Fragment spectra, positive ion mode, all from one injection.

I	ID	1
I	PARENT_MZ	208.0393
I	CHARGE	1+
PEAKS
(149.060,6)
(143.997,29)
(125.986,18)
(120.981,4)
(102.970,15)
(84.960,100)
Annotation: Probably not a sample metabolite as such: calcium adduct ion, CaC7H10N3O2+. Eluted at 120 s.

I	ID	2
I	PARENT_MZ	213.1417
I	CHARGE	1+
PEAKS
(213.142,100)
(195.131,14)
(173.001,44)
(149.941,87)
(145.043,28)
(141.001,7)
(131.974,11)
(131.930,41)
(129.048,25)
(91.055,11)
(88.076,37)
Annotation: Losses from the precursor: H2O to 195.131. No formula scored well. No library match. Eluted at 121 s.

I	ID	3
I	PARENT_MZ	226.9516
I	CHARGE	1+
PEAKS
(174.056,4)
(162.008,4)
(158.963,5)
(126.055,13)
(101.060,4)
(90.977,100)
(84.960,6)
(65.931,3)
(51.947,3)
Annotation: Reads as inorganic or metal-containing ion. Eluted at 122 s.

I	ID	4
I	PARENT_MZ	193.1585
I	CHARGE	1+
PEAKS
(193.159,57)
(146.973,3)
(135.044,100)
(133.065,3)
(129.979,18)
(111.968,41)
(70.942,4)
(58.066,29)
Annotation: Ion formula C13H21O+; adduct and structure open. This scan alone may not settle the call. Some main peaks are unassigned, so the spectrum may be mixed. Eluted at 122 s.

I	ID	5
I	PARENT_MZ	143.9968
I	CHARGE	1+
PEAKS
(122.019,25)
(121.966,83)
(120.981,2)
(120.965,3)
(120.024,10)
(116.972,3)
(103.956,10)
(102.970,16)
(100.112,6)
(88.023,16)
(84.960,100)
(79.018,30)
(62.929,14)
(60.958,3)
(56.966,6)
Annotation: Reads as inorganic or metal-containing ion. This scan alone may not settle the call. Eluted at 123 s.

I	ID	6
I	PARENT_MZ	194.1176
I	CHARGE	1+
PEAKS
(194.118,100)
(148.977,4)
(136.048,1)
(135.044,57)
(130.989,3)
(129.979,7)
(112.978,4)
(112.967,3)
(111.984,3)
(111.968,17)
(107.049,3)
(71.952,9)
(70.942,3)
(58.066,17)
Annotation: Losses from the precursor: C3H9N to 135.044. Ion C11H16NO2+, likely [M]+ of C11H16NO2; structure open. Eluted at 124 s.
Candidates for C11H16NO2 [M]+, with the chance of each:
(4-carboxyphenyl)methyl-trimethylazanium, C[N+](C)(C)Cc1ccc(C(=O)O)cc1, p=0.32
other, p=0.68

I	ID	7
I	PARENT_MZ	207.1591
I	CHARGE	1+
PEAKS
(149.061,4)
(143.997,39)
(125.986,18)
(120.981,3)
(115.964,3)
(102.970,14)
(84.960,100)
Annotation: Tentative composition C10H23O4+. This scan alone may not settle the call. Some main peaks are unassigned, so the spectrum may be mixed. Eluted at 124 s.

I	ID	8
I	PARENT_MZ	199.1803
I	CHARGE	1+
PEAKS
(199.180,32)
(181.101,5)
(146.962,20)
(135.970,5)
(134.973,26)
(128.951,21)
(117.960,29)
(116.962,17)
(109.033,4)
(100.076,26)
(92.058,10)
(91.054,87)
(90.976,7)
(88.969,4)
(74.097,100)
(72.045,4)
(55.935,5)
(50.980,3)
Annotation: Ion C11H23N2O+, likely [M+H]+ of C11H22N2O; structure open. Class: Organic carbonic acids and derivatives. Eluted at 126 s.
Candidates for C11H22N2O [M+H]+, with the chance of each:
3-cyclohexyl-1,1-diethylurea, CCN(CC)C(=O)NC1CCCCC1, p=0.20
other, p=0.80

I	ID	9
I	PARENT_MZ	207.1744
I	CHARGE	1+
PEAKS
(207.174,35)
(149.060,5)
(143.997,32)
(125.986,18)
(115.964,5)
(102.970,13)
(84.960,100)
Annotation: Tentative composition C14H23O+. This spectrum alone may not be enough to confirm it. Some main peaks are unassigned, so the spectrum may be mixed. Eluted at 127 s.

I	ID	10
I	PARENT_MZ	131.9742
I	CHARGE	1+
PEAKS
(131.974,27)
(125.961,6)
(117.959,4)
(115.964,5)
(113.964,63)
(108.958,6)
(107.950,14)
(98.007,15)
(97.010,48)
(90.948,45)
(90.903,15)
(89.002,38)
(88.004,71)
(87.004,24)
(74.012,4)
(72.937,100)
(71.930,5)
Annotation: Probably not a sample metabolite as such: iron adduct ion, FeC2H6NO2+. Eluted at 128 s.

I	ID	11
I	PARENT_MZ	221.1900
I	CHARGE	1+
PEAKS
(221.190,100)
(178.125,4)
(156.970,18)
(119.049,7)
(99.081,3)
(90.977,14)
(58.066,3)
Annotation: Tentative composition C15H25O+. This scan alone may not settle the call. Eluted at 128 s.

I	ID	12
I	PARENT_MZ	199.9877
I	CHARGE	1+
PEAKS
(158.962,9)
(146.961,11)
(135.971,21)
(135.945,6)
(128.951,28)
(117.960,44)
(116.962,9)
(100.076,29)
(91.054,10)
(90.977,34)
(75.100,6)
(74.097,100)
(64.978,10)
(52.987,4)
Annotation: Reads as inorganic or metal-containing ion. Eluted at 130 s.

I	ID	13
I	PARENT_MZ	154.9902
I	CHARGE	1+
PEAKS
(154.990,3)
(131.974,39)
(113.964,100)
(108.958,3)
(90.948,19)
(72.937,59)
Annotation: Reads as inorganic or metal-containing ion. Eluted at 130 s.

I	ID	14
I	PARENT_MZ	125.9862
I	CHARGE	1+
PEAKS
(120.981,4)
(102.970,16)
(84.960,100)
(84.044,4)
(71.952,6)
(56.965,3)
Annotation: Probably not a sample metabolite as such: calcium adduct ion, CaC3H4NO2+. Eluted at 132 s.

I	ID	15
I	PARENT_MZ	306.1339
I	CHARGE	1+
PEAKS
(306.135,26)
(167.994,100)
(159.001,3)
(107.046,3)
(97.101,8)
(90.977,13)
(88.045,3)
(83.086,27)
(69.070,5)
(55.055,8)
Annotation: Tentative composition C17H24NS2+. Eluted at 133 s.

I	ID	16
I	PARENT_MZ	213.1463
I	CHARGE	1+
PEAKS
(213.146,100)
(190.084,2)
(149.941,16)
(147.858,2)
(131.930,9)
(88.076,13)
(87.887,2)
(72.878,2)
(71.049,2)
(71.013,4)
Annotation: Reads as inorganic or metal-containing ion. This scan alone may not settle the call. Eluted at 134 s.

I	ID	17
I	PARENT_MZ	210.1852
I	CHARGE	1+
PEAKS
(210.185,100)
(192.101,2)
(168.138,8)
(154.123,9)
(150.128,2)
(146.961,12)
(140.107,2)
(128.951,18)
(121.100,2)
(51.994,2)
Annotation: Reads as inorganic or metal-containing ion. This scan alone may not settle the call. Eluted at 134 s.

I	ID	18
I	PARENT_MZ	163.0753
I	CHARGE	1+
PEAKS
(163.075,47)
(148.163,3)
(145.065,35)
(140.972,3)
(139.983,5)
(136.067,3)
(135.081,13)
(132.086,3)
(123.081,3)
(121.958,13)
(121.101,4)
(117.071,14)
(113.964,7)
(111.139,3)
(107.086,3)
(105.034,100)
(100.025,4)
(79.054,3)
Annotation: Losses from the precursor: H2O to 145.065, CO to 135.081, CH2O2 to 117.071. Ion C10H11O2+, likely [M+H]+ of C10H10O2; structure open. Eluted at 135 s.
Candidates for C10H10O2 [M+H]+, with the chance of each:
Benzoylacetone, CC(=O)CC(=O)c1ccccc1, p=0.06
4-oxo-4-phenylbutanal, O=CCCC(=O)c1ccccc1, p=0.03
Allyl benzoate, C=CCOC(=O)c1ccccc1, p=0.03
other, p=0.88

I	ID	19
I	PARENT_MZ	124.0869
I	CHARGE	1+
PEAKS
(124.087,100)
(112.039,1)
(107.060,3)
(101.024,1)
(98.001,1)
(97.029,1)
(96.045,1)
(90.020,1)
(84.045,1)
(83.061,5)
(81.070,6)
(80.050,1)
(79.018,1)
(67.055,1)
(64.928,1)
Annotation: Losses from the precursor: NH3 to 107.060. Ion formula C6H10N3+; adduct and structure open. Eluted at 135 s.

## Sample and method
Acquired on: Q Exactive
Run type: blank
Title: ONR Primary - Rat - fecal
Keywords: ONR, Stool, metabolomics, sleep, GNPS
